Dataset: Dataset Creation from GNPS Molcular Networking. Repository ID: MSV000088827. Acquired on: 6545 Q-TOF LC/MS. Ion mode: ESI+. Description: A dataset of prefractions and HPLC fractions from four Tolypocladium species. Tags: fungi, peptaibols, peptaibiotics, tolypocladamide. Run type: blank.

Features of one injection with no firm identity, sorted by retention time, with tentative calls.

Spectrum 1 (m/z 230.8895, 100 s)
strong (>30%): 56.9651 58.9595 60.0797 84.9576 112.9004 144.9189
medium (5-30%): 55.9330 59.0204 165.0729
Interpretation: Reads as inorganic or metal-containing ion. A better scan would help confirm this. Estimated probability 0.78.

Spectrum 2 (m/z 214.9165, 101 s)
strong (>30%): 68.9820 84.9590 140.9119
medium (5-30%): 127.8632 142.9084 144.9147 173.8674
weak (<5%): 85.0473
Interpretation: Reads as inorganic or metal-containing ion. Estimated probability 0.80.

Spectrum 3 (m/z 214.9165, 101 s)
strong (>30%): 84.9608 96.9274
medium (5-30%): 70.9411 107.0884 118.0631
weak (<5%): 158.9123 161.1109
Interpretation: Reads as inorganic or metal-containing ion. Estimated probability 0.65.

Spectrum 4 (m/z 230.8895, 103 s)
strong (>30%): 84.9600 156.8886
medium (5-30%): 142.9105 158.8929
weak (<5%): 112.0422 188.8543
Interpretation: Reads as inorganic or metal-containing ion. A better scan would help confirm this. Estimated probability 0.78.

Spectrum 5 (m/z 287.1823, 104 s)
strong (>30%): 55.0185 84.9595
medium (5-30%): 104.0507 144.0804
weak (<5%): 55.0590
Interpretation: By mass alone: 55.0185 C3H3O+.

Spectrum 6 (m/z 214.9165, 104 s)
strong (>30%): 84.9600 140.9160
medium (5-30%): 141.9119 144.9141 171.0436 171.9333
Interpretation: Reads as inorganic or metal-containing ion. Estimated probability 0.80.

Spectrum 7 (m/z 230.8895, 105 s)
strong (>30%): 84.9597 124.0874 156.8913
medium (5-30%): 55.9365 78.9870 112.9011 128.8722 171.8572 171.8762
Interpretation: Reads as inorganic or metal-containing ion. Estimated probability 0.80.

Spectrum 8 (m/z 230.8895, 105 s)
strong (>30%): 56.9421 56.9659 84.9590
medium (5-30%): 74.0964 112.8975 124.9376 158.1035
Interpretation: Reads as inorganic or metal-containing ion. A better scan would help confirm this. Estimated probability 0.78.

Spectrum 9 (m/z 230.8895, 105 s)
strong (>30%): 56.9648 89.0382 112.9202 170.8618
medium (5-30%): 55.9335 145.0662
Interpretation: Reads as inorganic or metal-containing ion. A better scan would help confirm this. Estimated probability 0.78.

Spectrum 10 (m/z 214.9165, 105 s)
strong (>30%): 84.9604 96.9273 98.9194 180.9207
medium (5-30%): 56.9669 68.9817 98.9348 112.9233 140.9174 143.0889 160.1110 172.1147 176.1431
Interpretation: Reads as inorganic or metal-containing ion. Estimated probability 0.65.

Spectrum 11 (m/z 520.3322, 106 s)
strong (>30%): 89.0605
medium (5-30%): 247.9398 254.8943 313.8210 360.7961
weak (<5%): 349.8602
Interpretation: Likely undecaethylene glycol, OCCOCCOCCOCCOCCOCCOCCOCCOCCOCCOCCO (C22H46O12, [M+NH4]+). Estimated probability 0.75.
Peaks:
89.0605 = C4H9O2+
Possible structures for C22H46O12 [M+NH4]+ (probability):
0.75 undecaethylene glycol, OCCOCCOCCOCCOCCOCCOCCOCCOCCOCCOCCO
0.25 other

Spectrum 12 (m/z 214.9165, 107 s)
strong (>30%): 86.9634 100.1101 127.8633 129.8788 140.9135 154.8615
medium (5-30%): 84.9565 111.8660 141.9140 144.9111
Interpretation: Reads as inorganic or metal-containing ion. Estimated probability 0.65.

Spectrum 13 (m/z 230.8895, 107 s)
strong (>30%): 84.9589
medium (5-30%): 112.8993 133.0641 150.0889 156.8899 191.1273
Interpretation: Reads as inorganic or metal-containing ion. Estimated probability 0.80.

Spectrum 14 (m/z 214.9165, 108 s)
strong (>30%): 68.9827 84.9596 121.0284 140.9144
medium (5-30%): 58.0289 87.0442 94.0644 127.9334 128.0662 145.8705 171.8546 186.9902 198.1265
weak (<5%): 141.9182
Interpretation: Reads as inorganic or metal-containing ion. Estimated probability 0.65.

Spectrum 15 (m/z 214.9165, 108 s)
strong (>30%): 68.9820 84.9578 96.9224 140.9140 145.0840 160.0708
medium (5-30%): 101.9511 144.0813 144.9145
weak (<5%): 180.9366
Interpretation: Reads as inorganic or metal-containing ion. Estimated probability 0.65.
